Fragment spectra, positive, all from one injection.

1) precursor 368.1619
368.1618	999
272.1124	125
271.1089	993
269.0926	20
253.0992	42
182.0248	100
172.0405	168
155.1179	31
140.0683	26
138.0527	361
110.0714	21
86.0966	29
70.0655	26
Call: Tentative composition C15H27N3NaO4S+. Retention 69 s.
Chance of each structure for C15H27N3O4S [M+Na]+: Val-Met-Pro, CSCCC(NC(=O)C(N)C(C)C)C(=O)N1CCCC1C(=O)O, p=0.11 | Met-Val-Pro, CSCCC(N)C(=O)NC(C(=O)N1CCCC1C(=O)O)C(C)C, p=0.08 | CCC(C)C(NC(=O)C(N)CSC)C(=O)N1CCCC1C(=O)O (in silico), p=0.03 | CSCC(N)C(=O)NC(CC(C)C)C(=O)N1CCCC1C(=O)O (in silico), p=0.03 | not listed, p=0.75
Peaks: 368.1618 C15H27N3NaO4S+ precursor | 271.1089 C10H20N2NaO3S+ (loss of C5H7NO) | 253.0992 C10H18N2NaO2S+ | 138.0527 C5H9NNaO2+

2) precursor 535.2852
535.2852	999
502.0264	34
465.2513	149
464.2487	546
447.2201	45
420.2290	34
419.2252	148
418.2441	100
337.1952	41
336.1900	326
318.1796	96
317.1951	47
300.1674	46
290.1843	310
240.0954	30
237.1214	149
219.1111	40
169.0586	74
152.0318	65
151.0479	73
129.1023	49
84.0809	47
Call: Likely formula C23H40N6O7 ([M+Na]+, ion C23H40N6NaO7+). Another ion of the same compound would help confirm this. Retention 69 s.
Peaks: 535.2852 C23H40N6NaO7+ precursor | 464.2487 C20H35N5NaO6+ (loss of C3H5NO) | 419.2252 C16H31N6O7+ | 336.1900 C15H27N3NaO4+ | 318.1796 C15H25N3NaO3+ | 317.1951 C15H26N4NaO2+ | 300.1674 C12H22N5O4+ | 290.1843 C14H25N3NaO2+ | 240.0954 C8H15N3NaO4+ | 237.1214 C10H18N2NaO3+ | 219.1111 C10H16N2NaO2+ | 169.0586 C5H10N2NaO3+ | 152.0318 C5H7NNaO3+ | 151.0479 C5H8N2NaO2+ | 129.1023 C6H13N2O+ | 84.0809 C5H10N+

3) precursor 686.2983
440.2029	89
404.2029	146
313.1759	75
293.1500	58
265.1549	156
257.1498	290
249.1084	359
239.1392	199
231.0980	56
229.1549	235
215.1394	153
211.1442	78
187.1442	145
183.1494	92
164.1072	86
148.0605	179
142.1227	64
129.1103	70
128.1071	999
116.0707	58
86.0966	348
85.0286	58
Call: Low-mass fragments fit 164.1072 C10H14NO+, 148.0605 C5H10NO4+, 142.1227 C8H16NO+, 128.1071 C7H14NO+, 116.0707 C5H10NO2+, 86.0966 C5H12N+, 85.0286 C4H5O2+. Often a marker: 86.0966 (leucine or isoleucine immonium); isomers are possible. Candidate ion formulas, none certain: C27H48N3O17+ 0.35. Retention 70 s.

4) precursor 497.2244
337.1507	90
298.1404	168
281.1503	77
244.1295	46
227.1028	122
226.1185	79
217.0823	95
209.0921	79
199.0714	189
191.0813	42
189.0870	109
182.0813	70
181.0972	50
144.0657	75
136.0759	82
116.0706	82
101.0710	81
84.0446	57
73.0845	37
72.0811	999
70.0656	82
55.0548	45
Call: Low-mass fragments fit 144.0657 C6H10NO3+, 136.0759 C8H10NO+, 116.0706 C5H10NO2+, 101.0710 C4H9N2O+, 84.0446 C4H6NO+, 72.0811 C4H10N+, 70.0656 C4H8N+. Candidate ion formulas, none certain: C22H33N4O9+ 0.17. Retention 73 s.

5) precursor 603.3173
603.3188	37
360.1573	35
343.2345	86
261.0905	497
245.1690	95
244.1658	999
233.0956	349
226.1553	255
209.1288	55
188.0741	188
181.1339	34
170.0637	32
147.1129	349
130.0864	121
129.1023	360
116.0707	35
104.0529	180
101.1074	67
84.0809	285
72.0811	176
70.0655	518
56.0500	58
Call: Likely formula C26H46N6O8S ([M+H]+, ion C26H47N6O8S+). Retention 74 s.
Chance of each structure for C26H46N6O8S [M+H]+: CSCCC(NC(=O)CCC(N)C(=O)O)C(=O)NC(C(=O)N1CCCC1C(=O)NC(CCCCN)C(=O)O)C(C)C (in silico), p=0.11 | CSCCC(NC(=O)C1CCCN1C(=O)C(N)C(C)C)C(=O)NC(CCC(=O)O)C(=O)NC(CCCCN)C(=O)O, p=0.05 | not listed, p=0.84
Peaks: 603.3188 C26H47N6O8S+ precursor | 343.2345 C16H31N4O4+ | 244.1658 C11H22N3O3+ | 226.1553 C11H20N3O2+ | 209.1288 C11H17N2O2+ | 188.0741 C8H14NO2S+ | 147.1129 C6H15N2O2+ | 130.0864 C6H12NO2+ | 129.1023 C6H13N2O+ | 104.0529 C4H10NS+ | 101.1074 C5H13N2+ | 84.0809 C5H10N+ | 72.0811 C4H10N+ | 70.0655 C4H8N+ | 56.0500 C3H6N+

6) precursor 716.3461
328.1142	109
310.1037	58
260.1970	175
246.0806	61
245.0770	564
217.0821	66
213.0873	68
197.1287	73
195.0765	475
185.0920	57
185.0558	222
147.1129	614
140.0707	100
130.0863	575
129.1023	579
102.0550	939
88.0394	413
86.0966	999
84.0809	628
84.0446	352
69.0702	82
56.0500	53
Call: Tentative composition C36H52Cl2N7O4+. Another ion of the same compound would help confirm this. Retention 76 s.
Peaks: 310.1037 C8H17ClN7O4+ | 260.1970 C12H26N3O3+ | 147.1129 C6H15N2O2+ | 130.0863 C6H12NO2+ | 129.1023 C6H13N2O+ | 102.0550 C4H8NO2+ | 88.0394 C3H6NO2+ | 86.0966 C5H12N+ | 84.0809 C5H10N+ | 84.0446 C4H6NO+ | 69.0702 C5H9+ | 56.0500 C3H6N+

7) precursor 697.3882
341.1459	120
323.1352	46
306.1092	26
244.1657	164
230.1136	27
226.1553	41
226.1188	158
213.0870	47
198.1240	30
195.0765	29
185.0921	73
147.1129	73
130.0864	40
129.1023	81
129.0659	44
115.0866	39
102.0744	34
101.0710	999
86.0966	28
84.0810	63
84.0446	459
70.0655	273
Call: Low-mass fragments fit 147.1129 C6H15N2O2+, 129.1023 C6H13N2O+, 101.0710 C4H9N2O+, 84.0810 C5H10N+, 84.0446 C4H6NO+, 70.0655 C4H8N+. Often a marker: 84.0446 (glutamate or glutamine fragment), 70.0655 (proline immonium); isomers are possible. Retention 76 s.

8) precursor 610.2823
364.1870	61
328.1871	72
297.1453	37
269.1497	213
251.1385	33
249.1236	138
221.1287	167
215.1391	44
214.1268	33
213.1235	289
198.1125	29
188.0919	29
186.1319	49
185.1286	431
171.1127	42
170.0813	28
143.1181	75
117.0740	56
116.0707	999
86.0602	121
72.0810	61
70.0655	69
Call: Low-mass fragments fit 143.1181 C7H15N2O+, 116.0707 C5H10NO2+, 86.0602 C4H8NO+, 72.0810 C4H10N+, 70.0655 C4H8N+. Candidate ion formulas, none certain: C25H44N3O14+ 0.35. Retention 76 s.

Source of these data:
Source: Homo sapiens
Instrument: Q Exactive
Material: human milk
